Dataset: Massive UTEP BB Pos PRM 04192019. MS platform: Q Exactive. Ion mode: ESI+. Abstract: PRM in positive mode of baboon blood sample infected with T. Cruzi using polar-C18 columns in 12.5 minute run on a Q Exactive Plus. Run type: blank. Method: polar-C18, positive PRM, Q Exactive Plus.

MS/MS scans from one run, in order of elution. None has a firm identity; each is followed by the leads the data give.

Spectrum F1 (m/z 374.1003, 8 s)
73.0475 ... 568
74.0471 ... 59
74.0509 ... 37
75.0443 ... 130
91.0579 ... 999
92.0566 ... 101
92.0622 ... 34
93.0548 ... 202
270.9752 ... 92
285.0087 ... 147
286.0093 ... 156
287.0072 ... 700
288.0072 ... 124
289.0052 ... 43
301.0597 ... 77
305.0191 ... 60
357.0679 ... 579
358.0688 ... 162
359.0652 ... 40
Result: Fragments with one fitting formula: 93.0548 C3H9O3+, 75.0443 C3H7O2+.

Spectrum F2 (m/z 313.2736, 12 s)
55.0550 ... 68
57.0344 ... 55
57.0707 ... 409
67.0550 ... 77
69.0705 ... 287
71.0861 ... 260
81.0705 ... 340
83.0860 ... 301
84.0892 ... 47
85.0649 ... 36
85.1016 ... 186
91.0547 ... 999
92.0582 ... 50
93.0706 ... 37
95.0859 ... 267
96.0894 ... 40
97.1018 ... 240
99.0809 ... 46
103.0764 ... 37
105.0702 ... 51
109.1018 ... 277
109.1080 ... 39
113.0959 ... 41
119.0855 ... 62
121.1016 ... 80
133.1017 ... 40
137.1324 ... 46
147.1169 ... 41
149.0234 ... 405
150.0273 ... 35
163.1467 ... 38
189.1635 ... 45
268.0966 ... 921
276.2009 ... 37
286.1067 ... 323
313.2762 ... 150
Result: A weak lead: MG 16:0, C19H38O4, [M+H-H2O]+. Confidence 0.58.
Peak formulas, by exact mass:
m/z 313.2762 C19H37O3+ precursor
m/z 147.1169 C11H15+
m/z 137.1324 C10H17+
m/z 133.1017 C10H13+
m/z 121.1016 C9H13+
m/z 119.0855 C9H11+
m/z 113.0959 C7H13O+
m/z 109.1018 C8H13+
m/z 105.0702 C8H9+
m/z 99.0809 C6H11O+
m/z 97.1018 C7H13+
m/z 95.0859 C7H11+
m/z 91.0547 C7H7+
m/z 85.1016 C6H13+
m/z 83.0860 C6H11+
m/z 81.0705 C6H9+
m/z 71.0861 C5H11+
m/z 69.0705 C5H9+
m/z 67.0550 C5H7+
m/z 57.0707 C4H9+
m/z 57.0344 C3H5O+
m/z 55.0550 C4H7+

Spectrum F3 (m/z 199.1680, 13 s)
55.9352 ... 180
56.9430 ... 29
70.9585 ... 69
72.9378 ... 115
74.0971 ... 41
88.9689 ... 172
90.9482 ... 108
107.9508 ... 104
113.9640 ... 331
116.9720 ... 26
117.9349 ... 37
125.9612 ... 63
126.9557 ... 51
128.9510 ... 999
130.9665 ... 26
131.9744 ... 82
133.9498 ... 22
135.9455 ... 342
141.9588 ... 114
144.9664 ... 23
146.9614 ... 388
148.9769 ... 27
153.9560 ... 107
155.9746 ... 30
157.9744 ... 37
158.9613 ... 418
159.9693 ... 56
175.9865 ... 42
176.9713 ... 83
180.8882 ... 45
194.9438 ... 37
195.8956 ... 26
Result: Tentative composition C12H23O2+. A better scan would help confirm this. Some main peaks are unassigned, so the spectrum may be mixed.

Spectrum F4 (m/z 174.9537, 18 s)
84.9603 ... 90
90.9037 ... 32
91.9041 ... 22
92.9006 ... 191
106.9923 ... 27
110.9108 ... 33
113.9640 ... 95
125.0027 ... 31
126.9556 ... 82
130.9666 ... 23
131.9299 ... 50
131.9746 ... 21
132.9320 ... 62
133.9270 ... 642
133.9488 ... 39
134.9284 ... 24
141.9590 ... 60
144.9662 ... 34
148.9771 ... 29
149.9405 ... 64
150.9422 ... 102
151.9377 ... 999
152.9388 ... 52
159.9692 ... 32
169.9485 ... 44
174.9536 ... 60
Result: Reads as inorganic or metal-containing ion. Confidence 0.80.

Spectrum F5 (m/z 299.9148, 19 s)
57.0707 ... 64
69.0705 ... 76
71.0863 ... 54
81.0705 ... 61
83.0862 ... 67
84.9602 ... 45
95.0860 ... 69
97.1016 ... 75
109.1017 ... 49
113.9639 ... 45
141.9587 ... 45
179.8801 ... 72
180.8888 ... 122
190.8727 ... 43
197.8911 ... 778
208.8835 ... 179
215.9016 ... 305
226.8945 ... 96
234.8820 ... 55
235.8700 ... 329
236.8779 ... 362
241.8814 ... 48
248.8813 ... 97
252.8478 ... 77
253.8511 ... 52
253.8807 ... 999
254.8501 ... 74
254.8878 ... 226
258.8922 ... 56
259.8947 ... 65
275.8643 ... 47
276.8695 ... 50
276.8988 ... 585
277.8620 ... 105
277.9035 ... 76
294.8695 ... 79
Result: Reads as inorganic or metal-containing ion. Confidence 0.80.

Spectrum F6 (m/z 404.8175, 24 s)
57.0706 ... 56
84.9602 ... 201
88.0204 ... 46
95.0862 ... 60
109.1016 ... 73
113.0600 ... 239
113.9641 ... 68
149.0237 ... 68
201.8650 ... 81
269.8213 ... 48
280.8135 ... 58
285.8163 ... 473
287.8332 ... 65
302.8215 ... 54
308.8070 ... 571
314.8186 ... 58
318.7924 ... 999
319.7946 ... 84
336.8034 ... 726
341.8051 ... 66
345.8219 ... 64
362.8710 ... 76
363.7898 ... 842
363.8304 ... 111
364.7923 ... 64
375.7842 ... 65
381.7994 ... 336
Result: Reads as inorganic or metal-containing ion. Confidence 0.80.

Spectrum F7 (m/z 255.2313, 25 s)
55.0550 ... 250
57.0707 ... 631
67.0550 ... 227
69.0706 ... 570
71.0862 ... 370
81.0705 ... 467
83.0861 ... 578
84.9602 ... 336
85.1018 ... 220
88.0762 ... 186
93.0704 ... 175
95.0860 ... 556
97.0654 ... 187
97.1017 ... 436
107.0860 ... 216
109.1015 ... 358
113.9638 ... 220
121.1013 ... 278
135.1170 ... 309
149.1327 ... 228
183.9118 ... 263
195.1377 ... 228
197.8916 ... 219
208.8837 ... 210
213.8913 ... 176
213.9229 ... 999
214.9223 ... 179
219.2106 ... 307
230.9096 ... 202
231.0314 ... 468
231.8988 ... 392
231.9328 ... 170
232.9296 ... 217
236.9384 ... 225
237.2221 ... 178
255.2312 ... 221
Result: Ion formula C16H31O2+; adduct and structure open. Confidence 0.99.
Peak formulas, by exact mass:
m/z 255.2312 C16H31O2+ precursor
m/z 237.2221 C16H29O+ (H2O lost)
m/z 219.2106 C16H27+ (2 H2O lost)
m/z 135.1170 C10H15+
m/z 121.1013 C9H13+
m/z 109.1015 C8H13+
m/z 107.0860 C8H11+
m/z 97.1017 C7H13+
m/z 97.0654 C6H9O+
m/z 95.0860 C7H11+
m/z 93.0704 C7H9+
m/z 85.1018 C6H13+
m/z 83.0861 C6H11+
m/z 81.0705 C6H9+
m/z 71.0862 C5H11+
m/z 69.0706 C5H9+
m/z 67.0550 C5H7+
m/z 57.0707 C4H9+
m/z 55.0550 C4H7+

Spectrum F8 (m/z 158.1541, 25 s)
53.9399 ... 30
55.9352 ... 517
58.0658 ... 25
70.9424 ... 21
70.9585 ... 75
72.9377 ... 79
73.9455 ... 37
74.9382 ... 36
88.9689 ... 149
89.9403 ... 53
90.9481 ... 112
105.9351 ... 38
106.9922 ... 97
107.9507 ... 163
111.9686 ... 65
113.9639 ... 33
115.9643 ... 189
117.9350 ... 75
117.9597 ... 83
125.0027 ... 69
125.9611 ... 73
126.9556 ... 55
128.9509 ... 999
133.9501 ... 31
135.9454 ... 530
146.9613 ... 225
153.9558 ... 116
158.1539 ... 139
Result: Tentative composition C9H20NO+. This spectrum alone may not be enough to confirm it. Some main peaks are unassigned, so the spectrum may be mixed.

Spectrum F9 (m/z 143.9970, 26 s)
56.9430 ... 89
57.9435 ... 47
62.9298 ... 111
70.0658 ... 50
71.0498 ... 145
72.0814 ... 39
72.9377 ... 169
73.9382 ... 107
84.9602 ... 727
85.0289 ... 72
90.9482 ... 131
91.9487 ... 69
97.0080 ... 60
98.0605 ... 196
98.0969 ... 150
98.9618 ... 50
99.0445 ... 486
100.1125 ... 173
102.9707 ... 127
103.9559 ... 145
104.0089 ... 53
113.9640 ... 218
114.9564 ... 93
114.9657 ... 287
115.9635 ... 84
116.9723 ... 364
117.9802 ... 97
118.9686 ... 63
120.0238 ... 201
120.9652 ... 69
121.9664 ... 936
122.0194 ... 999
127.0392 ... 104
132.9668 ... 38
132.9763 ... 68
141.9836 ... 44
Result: No annotation.

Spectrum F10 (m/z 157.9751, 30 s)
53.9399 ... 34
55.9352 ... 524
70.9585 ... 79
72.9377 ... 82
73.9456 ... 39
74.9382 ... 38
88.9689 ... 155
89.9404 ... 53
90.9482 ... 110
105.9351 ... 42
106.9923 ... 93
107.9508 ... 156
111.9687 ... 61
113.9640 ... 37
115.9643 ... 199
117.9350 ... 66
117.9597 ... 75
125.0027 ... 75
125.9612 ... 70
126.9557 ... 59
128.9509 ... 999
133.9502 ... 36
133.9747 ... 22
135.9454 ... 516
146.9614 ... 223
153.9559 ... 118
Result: Reads as inorganic or metal-containing ion. Confidence 0.80.

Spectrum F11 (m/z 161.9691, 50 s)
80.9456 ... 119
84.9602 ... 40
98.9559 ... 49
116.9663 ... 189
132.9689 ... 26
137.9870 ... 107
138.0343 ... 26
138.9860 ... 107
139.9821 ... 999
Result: Reads as inorganic or metal-containing ion. Confidence 0.80.

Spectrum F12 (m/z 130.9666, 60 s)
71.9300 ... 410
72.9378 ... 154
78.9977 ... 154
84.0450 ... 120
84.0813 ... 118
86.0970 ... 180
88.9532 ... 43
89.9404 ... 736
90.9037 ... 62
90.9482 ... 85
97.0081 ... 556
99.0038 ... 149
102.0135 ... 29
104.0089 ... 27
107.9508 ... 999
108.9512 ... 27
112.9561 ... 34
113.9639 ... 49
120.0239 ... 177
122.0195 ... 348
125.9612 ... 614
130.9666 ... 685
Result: Likely iron adduct ion: FeC2H5NO2+. Confidence 0.97.

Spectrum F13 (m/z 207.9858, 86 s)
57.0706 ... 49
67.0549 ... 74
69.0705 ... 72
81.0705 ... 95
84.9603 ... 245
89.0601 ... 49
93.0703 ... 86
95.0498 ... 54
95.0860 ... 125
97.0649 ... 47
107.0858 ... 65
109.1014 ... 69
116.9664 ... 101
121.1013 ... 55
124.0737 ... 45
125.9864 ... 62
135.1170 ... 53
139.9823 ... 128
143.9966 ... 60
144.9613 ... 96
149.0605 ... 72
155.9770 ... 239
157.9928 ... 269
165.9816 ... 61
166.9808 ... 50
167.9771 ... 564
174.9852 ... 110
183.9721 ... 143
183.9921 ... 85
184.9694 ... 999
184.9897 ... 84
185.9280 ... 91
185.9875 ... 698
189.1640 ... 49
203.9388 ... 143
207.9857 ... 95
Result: Unknown.

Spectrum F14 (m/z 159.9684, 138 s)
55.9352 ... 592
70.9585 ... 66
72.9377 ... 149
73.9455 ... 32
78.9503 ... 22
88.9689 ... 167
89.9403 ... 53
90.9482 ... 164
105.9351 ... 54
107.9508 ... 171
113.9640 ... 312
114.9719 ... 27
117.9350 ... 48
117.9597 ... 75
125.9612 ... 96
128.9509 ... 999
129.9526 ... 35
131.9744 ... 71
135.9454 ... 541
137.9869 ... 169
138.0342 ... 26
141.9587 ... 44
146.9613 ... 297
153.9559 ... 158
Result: Reads as inorganic or metal-containing ion. Confidence 0.80.

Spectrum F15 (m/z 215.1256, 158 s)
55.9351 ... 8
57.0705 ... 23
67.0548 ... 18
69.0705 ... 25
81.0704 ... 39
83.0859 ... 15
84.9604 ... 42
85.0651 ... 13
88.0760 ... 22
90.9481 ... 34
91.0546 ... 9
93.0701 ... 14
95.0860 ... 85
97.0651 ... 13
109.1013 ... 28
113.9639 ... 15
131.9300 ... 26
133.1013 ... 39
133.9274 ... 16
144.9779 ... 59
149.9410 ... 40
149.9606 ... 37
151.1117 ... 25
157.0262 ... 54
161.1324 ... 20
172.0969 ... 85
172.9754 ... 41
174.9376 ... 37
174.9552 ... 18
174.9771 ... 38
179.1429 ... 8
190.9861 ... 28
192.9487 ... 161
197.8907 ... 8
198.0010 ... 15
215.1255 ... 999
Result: Tentative composition C9H20NaO4+. This spectrum alone may not be enough to confirm it.

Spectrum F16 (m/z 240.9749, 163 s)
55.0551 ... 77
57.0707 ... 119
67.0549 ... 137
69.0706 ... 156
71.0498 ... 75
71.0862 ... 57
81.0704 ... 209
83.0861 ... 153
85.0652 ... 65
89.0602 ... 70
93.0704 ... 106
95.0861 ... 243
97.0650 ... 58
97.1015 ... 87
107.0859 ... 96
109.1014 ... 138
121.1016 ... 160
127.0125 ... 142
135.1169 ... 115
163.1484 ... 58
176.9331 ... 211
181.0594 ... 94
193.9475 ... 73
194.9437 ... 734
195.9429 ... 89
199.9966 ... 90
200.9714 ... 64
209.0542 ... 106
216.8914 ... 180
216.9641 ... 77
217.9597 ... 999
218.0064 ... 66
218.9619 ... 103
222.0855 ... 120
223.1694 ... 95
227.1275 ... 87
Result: Not annotated.
